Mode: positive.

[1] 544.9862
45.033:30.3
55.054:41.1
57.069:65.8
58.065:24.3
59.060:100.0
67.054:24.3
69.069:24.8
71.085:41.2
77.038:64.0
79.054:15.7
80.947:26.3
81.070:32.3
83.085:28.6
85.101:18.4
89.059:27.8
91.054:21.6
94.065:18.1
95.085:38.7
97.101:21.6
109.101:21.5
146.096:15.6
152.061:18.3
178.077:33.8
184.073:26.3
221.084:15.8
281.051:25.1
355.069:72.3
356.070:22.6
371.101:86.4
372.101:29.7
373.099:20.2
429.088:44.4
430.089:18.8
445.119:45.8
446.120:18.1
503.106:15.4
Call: Low-mass fragments fit 97.101 C7H13+, 94.065 C6H8N+, 91.054 C7H7+, 85.101 C6H13+, 83.085 C6H11+, 81.070 C6H9+, 71.085 C5H11+, 59.060 C2H7N2+, 58.065 C3H8N+. Often a marker: 91.054 (benzyl or tropylium); isomers are possible. tR 18.4 min.

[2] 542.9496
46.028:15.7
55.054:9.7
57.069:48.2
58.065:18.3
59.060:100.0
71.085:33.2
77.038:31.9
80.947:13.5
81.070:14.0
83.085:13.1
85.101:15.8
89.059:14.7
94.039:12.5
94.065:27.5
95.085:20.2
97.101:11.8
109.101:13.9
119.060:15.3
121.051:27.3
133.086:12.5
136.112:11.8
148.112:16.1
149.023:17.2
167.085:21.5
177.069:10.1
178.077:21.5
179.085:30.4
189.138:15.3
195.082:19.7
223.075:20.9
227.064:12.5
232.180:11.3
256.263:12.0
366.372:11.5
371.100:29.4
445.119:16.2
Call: Low-mass fragments fit 136.112 C9H14N+, 133.086 C6H13O3+, 109.101 C8H13+, 97.101 C7H13+, 94.065 C6H8N+, 89.059 C4H9O2+, 85.101 C6H13+, 83.085 C6H11+, 81.070 C6H9+, 71.085 C5H11+, 59.060 C2H7N2+, 58.065 C3H8N+. tR 18.4 min.

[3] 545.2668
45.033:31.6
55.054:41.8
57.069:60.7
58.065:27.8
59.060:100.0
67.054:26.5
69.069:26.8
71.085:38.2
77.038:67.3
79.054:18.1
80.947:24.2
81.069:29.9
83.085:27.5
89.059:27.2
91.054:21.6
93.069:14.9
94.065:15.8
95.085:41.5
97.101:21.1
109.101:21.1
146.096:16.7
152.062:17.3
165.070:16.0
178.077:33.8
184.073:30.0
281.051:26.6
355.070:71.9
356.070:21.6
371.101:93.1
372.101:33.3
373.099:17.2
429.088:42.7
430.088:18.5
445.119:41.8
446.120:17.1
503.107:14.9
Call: Low-mass fragments fit 97.101 C7H13+, 94.065 C6H8N+, 91.054 C7H7+, 83.085 C6H11+, 71.085 C5H11+, 59.060 C2H7N2+, 58.065 C3H8N+. Often a marker: 91.054 (benzyl or tropylium); isomers are possible. tR 18.4 min.

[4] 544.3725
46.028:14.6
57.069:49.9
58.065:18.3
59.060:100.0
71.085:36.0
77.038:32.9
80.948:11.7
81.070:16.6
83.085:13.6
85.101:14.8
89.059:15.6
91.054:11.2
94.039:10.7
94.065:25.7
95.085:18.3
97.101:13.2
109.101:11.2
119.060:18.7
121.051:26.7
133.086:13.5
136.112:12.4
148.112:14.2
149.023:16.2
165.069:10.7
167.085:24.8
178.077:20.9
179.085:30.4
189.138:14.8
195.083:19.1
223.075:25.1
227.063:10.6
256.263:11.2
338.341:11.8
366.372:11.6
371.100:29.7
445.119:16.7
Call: Low-mass fragments fit 148.112 C10H14N+, 136.112 C9H14N+, 133.086 C6H13O3+, 97.101 C7H13+, 94.065 C6H8N+, 91.054 C7H7+, 89.059 C4H9O2+, 83.085 C6H11+, 81.070 C6H9+, 71.085 C5H11+, 59.060 C2H7N2+, 58.065 C3H8N+. Often a marker: 89.059 (polyethylene glycol unit); isomers are possible. tR 18.4 min.

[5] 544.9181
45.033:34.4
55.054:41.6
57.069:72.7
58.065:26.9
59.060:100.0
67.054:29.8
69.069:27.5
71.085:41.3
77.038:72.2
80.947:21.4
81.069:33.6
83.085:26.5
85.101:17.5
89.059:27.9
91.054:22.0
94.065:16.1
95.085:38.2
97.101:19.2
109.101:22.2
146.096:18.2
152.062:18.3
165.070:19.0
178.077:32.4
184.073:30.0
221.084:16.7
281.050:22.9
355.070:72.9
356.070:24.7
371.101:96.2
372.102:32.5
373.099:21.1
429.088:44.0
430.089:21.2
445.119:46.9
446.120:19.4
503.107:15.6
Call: Low-mass fragments fit 109.101 C8H13+, 97.101 C7H13+, 94.065 C6H8N+, 91.054 C7H7+, 83.085 C6H11+, 81.069 C6H9+, 71.085 C5H11+, 69.069 C5H9+, 59.060 C2H7N2+, 58.065 C3H8N+. Often a marker: 91.054 (benzyl or tropylium); isomers are possible. tR 18.4 min.

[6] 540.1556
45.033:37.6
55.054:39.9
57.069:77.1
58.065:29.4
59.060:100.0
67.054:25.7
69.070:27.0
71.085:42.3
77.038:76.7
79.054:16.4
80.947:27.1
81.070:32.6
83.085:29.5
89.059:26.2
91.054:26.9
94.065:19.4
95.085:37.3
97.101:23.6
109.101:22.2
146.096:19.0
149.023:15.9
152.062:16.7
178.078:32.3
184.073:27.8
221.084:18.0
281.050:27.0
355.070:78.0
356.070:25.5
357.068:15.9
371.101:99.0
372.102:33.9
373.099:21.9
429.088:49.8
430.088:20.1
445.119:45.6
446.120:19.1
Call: Low-mass fragments fit 97.101 C7H13+, 94.065 C6H8N+, 91.054 C7H7+, 83.085 C6H11+, 81.070 C6H9+, 79.054 C6H7+, 71.085 C5H11+, 69.070 C5H9+, 59.060 C2H7N2+, 58.065 C3H8N+. Often a marker: 91.054 (benzyl or tropylium); isomers are possible. tR 18.4 min.

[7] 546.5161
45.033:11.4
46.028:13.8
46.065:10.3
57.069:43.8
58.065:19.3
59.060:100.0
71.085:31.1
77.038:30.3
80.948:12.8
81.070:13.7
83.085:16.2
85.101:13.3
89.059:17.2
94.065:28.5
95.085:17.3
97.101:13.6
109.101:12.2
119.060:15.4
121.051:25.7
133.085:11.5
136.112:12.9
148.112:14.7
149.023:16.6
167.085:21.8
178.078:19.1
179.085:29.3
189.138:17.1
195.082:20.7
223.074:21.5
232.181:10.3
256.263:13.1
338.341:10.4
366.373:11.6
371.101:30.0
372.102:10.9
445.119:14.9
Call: Low-mass fragments fit 149.023 C8H5O3+, 148.112 C10H14N+, 136.112 C9H14N+, 109.101 C8H13+, 97.101 C7H13+, 94.065 C6H8N+, 89.059 C4H9O2+, 83.085 C6H11+, 81.070 C6H9+, 77.038 C6H5+, 71.085 C5H11+, 59.060 C2H7N2+, 58.065 C3H8N+. Often a marker: 149.023 (phthalate), 89.059 (polyethylene glycol unit); isomers are possible. tR 18.5 min.

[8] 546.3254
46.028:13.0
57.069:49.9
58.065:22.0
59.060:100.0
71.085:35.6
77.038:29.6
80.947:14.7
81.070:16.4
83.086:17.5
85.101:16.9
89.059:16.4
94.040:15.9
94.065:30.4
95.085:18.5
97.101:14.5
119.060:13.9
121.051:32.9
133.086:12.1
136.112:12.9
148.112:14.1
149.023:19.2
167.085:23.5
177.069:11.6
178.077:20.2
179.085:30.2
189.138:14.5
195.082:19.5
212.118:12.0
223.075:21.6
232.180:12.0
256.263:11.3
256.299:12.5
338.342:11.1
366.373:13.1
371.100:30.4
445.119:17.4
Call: Low-mass fragments fit 148.112 C10H14N+, 136.112 C9H14N+, 133.086 C6H13O3+, 97.101 C7H13+, 95.085 C7H11+, 94.065 C6H8N+, 94.040 C4H4N3+, 89.059 C4H9O2+, 83.086 C6H11+, 81.070 C6H9+, 77.038 C6H5+, 71.085 C5H11+, 59.060 C2H7N2+, 58.065 C3H8N+. Often a marker: 89.059 (polyethylene glycol unit); isomers are possible. tR 18.5 min.

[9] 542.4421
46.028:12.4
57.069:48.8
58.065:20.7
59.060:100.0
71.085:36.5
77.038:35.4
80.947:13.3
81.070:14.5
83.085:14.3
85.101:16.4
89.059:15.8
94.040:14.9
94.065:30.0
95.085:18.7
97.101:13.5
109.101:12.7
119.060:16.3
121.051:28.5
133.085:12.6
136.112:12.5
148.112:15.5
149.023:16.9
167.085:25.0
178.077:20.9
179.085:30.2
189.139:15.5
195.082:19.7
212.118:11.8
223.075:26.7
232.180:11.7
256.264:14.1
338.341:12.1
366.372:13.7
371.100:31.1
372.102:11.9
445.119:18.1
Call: Low-mass fragments fit 149.023 C8H5O3+, 148.112 C10H14N+, 97.101 C7H13+, 94.065 C6H8N+, 94.040 C4H4N3+, 89.059 C4H9O2+, 85.101 C6H13+, 83.085 C6H11+, 81.070 C6H9+, 71.085 C5H11+, 59.060 C2H7N2+, 58.065 C3H8N+. Often a marker: 149.023 (phthalate), 89.059 (polyethylene glycol unit); isomers are possible. tR 18.5 min.

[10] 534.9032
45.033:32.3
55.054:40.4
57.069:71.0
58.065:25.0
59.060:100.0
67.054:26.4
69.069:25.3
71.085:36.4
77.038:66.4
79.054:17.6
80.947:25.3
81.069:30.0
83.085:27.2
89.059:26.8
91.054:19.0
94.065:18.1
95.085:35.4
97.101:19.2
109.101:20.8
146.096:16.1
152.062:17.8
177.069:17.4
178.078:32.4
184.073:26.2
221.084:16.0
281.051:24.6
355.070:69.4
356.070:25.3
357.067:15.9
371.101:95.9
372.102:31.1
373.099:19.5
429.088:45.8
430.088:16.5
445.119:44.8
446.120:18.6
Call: Low-mass fragments fit 109.101 C8H13+, 97.101 C7H13+, 94.065 C6H8N+, 91.054 C7H7+, 89.059 C4H9O2+, 83.085 C6H11+, 81.069 C6H9+, 79.054 C6H7+, 71.085 C5H11+, 69.069 C5H9+, 59.060 C2H7N2+, 58.065 C3H8N+. Often a marker: 91.054 (benzyl or tropylium), 89.059 (polyethylene glycol unit); isomers are possible. tR 18.5 min.

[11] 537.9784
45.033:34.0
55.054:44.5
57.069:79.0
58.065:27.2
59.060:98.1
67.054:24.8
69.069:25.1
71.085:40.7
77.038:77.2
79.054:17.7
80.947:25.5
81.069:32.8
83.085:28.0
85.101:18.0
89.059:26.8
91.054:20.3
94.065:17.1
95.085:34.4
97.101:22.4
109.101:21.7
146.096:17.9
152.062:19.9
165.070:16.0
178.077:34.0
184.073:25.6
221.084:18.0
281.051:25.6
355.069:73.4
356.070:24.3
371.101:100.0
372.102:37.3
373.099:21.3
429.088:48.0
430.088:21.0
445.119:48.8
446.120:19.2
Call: Low-mass fragments fit 109.101 C8H13+, 97.101 C7H13+, 94.065 C6H8N+, 91.054 C7H7+, 89.059 C4H9O2+, 83.085 C6H11+, 81.069 C6H9+, 71.085 C5H11+, 69.069 C5H9+, 59.060 C2H7N2+, 58.065 C3H8N+. Often a marker: 91.054 (benzyl or tropylium), 89.059 (polyethylene glycol unit); isomers are possible. tR 18.5 min.

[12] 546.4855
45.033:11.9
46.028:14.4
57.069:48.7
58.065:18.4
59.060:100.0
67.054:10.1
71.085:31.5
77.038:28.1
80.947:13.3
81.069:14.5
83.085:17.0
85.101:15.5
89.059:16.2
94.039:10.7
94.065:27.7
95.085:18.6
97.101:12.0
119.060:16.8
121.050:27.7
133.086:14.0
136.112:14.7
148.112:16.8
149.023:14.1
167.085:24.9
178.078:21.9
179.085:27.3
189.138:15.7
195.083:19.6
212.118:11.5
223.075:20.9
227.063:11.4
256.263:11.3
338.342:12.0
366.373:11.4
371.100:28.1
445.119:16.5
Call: Low-mass fragments fit 148.112 C10H14N+, 136.112 C9H14N+, 133.086 C6H13O3+, 97.101 C7H13+, 95.085 C7H11+, 94.065 C6H8N+, 85.101 C6H13+, 83.085 C6H11+, 71.085 C5H11+, 59.060 C2H7N2+, 58.065 C3H8N+. tR 18.5 min.

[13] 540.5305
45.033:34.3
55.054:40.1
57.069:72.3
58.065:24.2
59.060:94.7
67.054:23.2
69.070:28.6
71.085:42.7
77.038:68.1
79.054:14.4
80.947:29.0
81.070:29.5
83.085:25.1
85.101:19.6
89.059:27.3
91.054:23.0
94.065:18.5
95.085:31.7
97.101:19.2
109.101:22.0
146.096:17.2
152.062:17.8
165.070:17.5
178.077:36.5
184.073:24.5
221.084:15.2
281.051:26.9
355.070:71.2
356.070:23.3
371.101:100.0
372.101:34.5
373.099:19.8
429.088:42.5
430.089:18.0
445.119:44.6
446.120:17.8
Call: Low-mass fragments fit 97.101 C7H13+, 95.085 C7H11+, 94.065 C6H8N+, 91.054 C7H7+, 89.059 C4H9O2+, 83.085 C6H11+, 81.070 C6H9+, 77.038 C6H5+, 71.085 C5H11+, 69.070 C5H9+, 59.060 C2H7N2+, 58.065 C3H8N+. Often a marker: 91.054 (benzyl or tropylium), 89.059 (polyethylene glycol unit); isomers are possible. tR 18.5 min.

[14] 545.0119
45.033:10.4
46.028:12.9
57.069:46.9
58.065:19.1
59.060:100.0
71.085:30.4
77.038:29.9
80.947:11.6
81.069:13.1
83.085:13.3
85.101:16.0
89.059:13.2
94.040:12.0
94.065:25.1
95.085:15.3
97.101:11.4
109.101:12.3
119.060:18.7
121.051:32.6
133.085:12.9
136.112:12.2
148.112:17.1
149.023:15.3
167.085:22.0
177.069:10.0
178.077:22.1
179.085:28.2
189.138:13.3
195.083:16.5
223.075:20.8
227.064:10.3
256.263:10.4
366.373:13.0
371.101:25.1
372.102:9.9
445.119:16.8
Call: Low-mass fragments fit 149.023 C8H5O3+, 148.112 C10H14N+, 136.112 C9H14N+, 109.101 C8H13+, 97.101 C7H13+, 95.085 C7H11+, 94.065 C6H8N+, 94.040 C4H4N3+, 89.059 C4H9O2+, 85.101 C6H13+, 83.085 C6H11+, 77.038 C6H5+, 71.085 C5H11+, 59.060 C2H7N2+, 58.065 C3H8N+. Often a marker: 149.023 (phthalate); isomers are possible. tR 18.5 min.

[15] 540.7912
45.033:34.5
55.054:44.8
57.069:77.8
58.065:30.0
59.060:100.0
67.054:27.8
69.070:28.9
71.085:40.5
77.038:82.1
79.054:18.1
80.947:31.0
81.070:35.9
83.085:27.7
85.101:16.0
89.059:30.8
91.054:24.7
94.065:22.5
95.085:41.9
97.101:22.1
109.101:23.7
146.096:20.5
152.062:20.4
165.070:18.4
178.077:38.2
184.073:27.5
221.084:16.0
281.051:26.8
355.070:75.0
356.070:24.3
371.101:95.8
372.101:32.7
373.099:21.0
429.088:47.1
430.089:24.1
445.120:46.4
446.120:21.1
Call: Low-mass fragments fit 109.101 C8H13+, 97.101 C7H13+, 95.085 C7H11+, 94.065 C6H8N+, 91.054 C7H7+, 89.059 C4H9O2+, 85.101 C6H13+, 83.085 C6H11+, 81.070 C6H9+, 77.038 C6H5+, 71.085 C5H11+, 69.070 C5H9+, 59.060 C2H7N2+, 58.065 C3H8N+. Often a marker: 91.054 (benzyl or tropylium), 89.059 (polyethylene glycol unit); isomers are possible. tR 18.5 min.

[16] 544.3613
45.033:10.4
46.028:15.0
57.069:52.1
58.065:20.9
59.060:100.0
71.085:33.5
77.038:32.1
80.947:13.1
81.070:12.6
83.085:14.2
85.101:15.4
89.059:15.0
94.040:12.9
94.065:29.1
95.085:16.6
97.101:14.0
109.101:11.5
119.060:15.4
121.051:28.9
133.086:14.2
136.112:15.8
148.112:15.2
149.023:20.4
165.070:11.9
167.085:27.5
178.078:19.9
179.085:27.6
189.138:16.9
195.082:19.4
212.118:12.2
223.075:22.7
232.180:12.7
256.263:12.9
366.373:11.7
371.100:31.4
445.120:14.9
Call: Low-mass fragments fit 148.112 C10H14N+, 136.112 C9H14N+, 133.086 C6H13O3+, 119.060 C7H7N2+, 109.101 C8H13+, 97.101 C7H13+, 95.085 C7H11+, 94.065 C6H8N+, 94.040 C4H4N3+, 89.059 C4H9O2+, 85.101 C6H13+, 83.085 C6H11+, 81.070 C6H9+, 77.038 C6H5+, 71.085 C5H11+, 59.060 C2H7N2+, 58.065 C3H8N+. Often a marker: 89.059 (polyethylene glycol unit); isomers are possible. tR 18.6 min.

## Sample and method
Study organism: Water
Preparation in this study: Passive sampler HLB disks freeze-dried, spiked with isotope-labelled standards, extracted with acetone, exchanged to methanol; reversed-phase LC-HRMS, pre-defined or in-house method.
Material: drinking water passive sampler extract
Method: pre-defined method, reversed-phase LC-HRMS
